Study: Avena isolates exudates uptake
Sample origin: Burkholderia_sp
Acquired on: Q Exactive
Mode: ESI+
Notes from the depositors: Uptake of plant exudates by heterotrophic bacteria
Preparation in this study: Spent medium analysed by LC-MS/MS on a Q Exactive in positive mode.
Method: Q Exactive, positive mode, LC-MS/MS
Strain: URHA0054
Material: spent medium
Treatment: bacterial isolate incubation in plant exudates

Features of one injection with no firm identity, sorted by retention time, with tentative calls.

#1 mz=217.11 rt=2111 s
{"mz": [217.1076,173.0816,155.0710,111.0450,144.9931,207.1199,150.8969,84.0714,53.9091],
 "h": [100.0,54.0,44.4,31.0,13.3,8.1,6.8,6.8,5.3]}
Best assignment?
Unassigned.

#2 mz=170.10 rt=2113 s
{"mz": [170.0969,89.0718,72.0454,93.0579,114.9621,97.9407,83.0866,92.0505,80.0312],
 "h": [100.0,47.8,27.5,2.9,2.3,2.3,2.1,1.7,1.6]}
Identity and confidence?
No annotation.

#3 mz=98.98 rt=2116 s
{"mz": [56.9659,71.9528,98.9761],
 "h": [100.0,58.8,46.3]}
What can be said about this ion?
Likely inorganic or metal-containing ion. This scan alone may not settle the call. Estimated probability 0.78.
